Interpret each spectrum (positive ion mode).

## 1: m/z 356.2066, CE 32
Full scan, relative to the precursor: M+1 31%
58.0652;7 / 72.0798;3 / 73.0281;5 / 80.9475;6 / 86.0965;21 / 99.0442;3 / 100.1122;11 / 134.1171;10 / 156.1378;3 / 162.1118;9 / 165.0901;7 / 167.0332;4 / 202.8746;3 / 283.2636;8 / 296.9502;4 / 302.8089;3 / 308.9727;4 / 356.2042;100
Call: Candidate ion formulas, none certain: C18H30NO6+ 0.64. Under C18H30NO6+: assigned ions: 167.0332 C8H7O4+, 162.1118 C7H16NO3+, 156.1378 C9H18NO+, 99.0442 C5H7O2+, 73.0281 C3H5O2+. Retention 16.6 min.

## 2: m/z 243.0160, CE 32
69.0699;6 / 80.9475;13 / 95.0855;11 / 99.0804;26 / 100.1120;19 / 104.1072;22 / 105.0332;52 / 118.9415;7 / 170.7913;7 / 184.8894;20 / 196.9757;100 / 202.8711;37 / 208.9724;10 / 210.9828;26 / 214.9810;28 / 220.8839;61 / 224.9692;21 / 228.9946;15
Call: Reads as inorganic or metal-containing ion. Estimated probability 0.80. The spectrum may be mixed. Retention 16.6 min.

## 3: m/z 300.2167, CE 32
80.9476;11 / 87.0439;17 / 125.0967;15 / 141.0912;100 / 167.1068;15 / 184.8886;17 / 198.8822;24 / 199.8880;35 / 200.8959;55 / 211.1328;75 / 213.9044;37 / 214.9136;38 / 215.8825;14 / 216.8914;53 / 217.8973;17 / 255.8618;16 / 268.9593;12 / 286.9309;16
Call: Low-mass fragments fit 141.0912 C8H13O2+, 125.0967 C8H13O+, 87.0439 C4H7O2+. The spectrum may be mixed. Retention 16.6 min.

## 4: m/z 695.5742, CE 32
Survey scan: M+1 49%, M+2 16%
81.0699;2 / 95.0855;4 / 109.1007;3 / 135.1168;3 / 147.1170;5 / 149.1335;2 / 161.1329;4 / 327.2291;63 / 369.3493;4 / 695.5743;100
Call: Probably CE 20:4, C47H76O2, as [M+Na]+. Estimated probability 0.79. Retention 16.6 min.
Peak formulas, by exact mass: 695.5743 = C47H76NaO2+ (precursor); 327.2291 = C20H32NaO2+; 161.1329 = C12H17+; 147.1170 = C11H15+; 135.1168 = C10H15+; 95.0855 = C7H11+

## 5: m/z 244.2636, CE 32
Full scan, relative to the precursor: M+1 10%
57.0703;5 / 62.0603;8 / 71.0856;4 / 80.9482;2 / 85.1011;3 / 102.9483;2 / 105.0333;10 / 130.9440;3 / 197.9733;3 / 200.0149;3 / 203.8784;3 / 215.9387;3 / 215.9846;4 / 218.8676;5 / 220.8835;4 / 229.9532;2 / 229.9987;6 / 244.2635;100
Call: Likely formula C15H33NO ([M+H]+, ion C15H34NO+). Retention 16.6 min.

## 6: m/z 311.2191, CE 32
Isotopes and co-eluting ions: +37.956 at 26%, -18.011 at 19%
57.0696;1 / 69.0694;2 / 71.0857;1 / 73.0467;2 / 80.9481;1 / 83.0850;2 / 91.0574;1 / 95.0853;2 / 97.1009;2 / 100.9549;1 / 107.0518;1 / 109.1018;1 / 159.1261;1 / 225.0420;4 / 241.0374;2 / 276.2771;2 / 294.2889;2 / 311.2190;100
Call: Ion formula probably C16H32NaO4+. A better scan would help confirm this. Retention 16.6 min.

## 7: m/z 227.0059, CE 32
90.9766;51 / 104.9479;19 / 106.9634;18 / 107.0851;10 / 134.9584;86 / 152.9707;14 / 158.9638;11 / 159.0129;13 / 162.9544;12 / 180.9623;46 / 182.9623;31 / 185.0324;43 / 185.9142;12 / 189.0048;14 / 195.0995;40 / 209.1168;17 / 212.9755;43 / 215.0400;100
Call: Reads as nickel adduct ion (NiC6H12NO3Na+). Estimated probability 0.52. The spectrum may be mixed. Retention 16.7 min.

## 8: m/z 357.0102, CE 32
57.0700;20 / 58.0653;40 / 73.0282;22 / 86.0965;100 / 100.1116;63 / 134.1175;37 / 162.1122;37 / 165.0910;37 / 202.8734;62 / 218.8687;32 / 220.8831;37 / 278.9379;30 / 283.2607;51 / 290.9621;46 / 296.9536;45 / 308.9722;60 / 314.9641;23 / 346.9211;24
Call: Reads as inorganic or metal-containing ion. Estimated probability 0.80. The spectrum may be mixed. Retention 16.7 min.

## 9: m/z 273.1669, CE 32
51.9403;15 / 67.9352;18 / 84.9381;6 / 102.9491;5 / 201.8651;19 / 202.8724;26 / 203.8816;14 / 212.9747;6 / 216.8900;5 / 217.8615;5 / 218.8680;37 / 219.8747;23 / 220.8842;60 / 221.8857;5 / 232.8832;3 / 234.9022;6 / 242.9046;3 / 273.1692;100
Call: Reads as inorganic or metal-containing ion. Estimated probability 0.80. The spectrum may be mixed. Retention 16.7 min.

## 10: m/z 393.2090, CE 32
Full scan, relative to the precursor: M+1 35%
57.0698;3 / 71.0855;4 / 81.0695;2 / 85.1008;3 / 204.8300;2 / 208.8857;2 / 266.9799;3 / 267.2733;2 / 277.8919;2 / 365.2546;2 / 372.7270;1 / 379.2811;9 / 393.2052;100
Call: Low-mass fragments fit 85.1008 C6H13+, 81.0695 C6H9+, 71.0855 C5H11+, 57.0698 C4H9+. Retention 16.7 min.

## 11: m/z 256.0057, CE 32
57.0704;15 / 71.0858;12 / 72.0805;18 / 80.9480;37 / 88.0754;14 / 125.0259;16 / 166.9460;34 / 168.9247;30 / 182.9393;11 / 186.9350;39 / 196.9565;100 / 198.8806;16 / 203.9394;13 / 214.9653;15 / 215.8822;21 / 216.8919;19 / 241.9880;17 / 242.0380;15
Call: Reads as inorganic or metal-containing ion. Estimated probability 0.80. Retention 16.7 min.

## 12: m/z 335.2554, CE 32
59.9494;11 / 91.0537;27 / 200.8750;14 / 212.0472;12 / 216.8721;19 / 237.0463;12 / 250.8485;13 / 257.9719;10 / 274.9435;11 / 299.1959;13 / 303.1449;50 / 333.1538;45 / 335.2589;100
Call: Ion formula probably C19H36NaO3+. This ion alone may not settle the call. The spectrum may be mixed. Retention 16.7 min.

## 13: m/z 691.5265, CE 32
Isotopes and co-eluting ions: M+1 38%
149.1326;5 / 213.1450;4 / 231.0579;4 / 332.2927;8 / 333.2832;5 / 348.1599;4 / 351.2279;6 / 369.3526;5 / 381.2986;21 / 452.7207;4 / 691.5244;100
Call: Ion formula probably C43H72NaO5+. Retention 16.7 min.
Peak formulas, by exact mass: 691.5244 = C43H72NaO5+ (precursor); 381.2986 = C21H42NaO4+; 369.3526 = C27H45+; 149.1326 = C11H17+

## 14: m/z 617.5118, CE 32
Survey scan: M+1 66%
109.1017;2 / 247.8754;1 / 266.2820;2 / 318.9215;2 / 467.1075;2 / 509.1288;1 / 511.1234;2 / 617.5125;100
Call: Composition C37H70NaO5+; not identified further. A better scan would help confirm this. Retention 16.7 min.

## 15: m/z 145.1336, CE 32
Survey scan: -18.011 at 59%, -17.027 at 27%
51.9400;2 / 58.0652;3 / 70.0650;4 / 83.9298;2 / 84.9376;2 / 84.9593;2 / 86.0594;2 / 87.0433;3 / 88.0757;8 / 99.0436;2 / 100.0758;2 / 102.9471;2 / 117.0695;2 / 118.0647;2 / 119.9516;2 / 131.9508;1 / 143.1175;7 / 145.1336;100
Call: Likely 2-(4-methylpiperazin-1-yl)ethanol, CN1CCN(CCO)CC1 (C7H16N2O, [M+H]+). Retention 16.7 min.

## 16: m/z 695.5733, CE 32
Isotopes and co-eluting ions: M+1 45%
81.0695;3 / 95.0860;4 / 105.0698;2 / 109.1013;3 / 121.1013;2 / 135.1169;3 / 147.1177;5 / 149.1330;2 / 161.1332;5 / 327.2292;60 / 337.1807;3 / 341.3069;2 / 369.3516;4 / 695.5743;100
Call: Probably CE 20:4, C47H76O2, as [M+Na]+. Estimated probability 0.78. Retention 16.7 min.
Peak formulas, by exact mass: 695.5743 = C47H76NaO2+ (precursor); 369.3516 = C27H45+; 327.2292 = C20H32NaO2+; 161.1332 = C12H17+; 147.1177 = C11H15+; 135.1169 = C10H15+; 109.1013 = C8H13+; 95.0860 = C7H11+; 81.0695 = C6H9+

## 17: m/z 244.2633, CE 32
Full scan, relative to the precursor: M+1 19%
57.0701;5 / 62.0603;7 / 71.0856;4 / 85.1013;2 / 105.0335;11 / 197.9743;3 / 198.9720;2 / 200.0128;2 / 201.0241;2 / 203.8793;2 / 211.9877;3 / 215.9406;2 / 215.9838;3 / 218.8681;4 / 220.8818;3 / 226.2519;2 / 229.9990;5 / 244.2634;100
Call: Likely formula C15H33NO ([M+H]+, ion C15H34NO+). Retention 16.7 min.

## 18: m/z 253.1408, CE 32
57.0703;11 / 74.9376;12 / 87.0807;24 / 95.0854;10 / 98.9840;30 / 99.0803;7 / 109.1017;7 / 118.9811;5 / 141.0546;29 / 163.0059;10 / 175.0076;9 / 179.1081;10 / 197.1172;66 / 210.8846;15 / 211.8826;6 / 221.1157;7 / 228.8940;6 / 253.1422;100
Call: Ion formula probably C12H22NaO4+. Estimated probability 0.64. The spectrum may be mixed. Retention 16.7 min.
Peak formulas, by exact mass: 253.1422 = C12H22NaO4+ (precursor); 221.1157 = C11H18NaO3+; 197.1172 = C11H17O3+; 141.0546 = C7H9O3+; 109.1017 = C8H13+; 99.0803 = C6H11O+; 95.0854 = C7H11+; 87.0807 = C5H11O+; 57.0703 = C4H9+
Possible structures for C12H22O4 [M+Na]+ (probability): 0.40 Dodecanedioic acid, O=C(O)CCCCCCCCCCC(=O)O; 0.60 something else

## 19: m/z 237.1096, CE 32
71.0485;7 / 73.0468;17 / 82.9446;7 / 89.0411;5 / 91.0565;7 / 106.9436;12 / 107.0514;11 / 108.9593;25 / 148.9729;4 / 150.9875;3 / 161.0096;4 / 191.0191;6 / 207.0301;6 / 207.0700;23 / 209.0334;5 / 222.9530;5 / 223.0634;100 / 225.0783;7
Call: Reads as siloxane background ion. Estimated probability 0.95. The spectrum may be mixed. Retention 16.7 min.

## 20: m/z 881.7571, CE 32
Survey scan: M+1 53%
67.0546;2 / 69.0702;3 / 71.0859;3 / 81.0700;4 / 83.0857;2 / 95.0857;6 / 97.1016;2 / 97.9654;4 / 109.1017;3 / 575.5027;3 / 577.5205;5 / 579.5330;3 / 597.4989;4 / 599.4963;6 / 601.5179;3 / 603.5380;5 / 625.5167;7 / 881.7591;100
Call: Likely formula C55H102O6 ([M+Na]+, ion C55H102NaO6+). Class: Glycerolipids. Estimated probability 0.89. Retention 16.7 min.
Peak formulas, by exact mass: 881.7591 = C55H102NaO6+ (precursor); 625.5167 = C39H70NaO4+; 577.5205 = C37H69O4+; 109.1017 = C8H13+; 97.1016 = C7H13+; 95.0857 = C7H11+; 83.0857 = C6H11+; 81.0700 = C6H9+; 71.0859 = C5H11+; 69.0702 = C5H9+; 67.0546 = C5H7+

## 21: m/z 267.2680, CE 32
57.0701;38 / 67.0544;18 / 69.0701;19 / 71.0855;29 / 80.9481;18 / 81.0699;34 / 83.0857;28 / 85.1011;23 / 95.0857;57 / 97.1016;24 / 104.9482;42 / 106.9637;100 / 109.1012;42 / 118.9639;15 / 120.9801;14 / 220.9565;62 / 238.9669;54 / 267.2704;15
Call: Ion formula probably C18H35O+. Estimated probability 0.52. The spectrum may be mixed. Retention 16.7 min.
Peak formulas, by exact mass: 267.2704 = C18H35O+ (precursor); 109.1012 = C8H13+; 97.1016 = C7H13+; 95.0857 = C7H11+; 85.1011 = C6H13+; 83.0857 = C6H11+; 81.0699 = C6H9+; 71.0855 = C5H11+; 69.0701 = C5H9+; 67.0544 = C5H7+; 57.0701 = C4H9+

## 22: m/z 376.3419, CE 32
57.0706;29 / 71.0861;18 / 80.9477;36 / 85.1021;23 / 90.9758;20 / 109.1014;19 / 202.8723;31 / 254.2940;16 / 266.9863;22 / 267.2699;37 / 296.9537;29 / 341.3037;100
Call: Composition C21H46NO4+; not identified further. A better scan would help confirm this. The spectrum may be mixed. Retention 16.7 min.

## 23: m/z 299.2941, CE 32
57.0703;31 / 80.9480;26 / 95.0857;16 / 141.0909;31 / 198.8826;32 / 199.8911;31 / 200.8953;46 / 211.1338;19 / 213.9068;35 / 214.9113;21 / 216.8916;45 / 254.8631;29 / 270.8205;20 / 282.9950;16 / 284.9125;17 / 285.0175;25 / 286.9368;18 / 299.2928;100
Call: Low-mass fragments fit 95.0857 C7H11+, 57.0703 C4H9+. The spectrum may be mixed. Retention 16.7 min.

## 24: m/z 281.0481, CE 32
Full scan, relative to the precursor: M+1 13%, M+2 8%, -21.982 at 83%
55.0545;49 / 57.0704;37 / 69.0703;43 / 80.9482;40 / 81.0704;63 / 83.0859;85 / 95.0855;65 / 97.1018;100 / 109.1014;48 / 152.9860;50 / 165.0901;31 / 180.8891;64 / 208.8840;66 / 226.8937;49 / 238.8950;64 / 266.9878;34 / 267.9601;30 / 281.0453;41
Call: Reads as inorganic or metal-containing ion. A better scan would help confirm this. Estimated probability 0.78. Retention 16.7 min.

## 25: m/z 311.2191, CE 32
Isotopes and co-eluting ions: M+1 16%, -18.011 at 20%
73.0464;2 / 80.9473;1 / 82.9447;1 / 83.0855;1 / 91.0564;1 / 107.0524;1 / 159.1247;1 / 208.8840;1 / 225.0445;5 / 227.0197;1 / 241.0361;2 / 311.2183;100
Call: Reads as magnesium adduct ion (MgC18H32ONa+). Estimated probability 0.97. Retention 16.8 min.

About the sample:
Organism or sample type: Homo sapiens
Mass spectrometer: Thermo Q Exactive HF-X Orbitrap
Preparation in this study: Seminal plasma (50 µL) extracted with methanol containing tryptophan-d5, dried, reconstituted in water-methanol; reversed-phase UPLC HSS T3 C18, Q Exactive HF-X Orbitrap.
Birth outcome: Not-live birth
Material: seminal plasma
Clinical group: normal semen quality
This injection: chromatography: Reversed phase; Acquity UPLC HSS T3 C18 (100 x 2.1mm, 1.8um); seminal quality: NSQ
Dataset: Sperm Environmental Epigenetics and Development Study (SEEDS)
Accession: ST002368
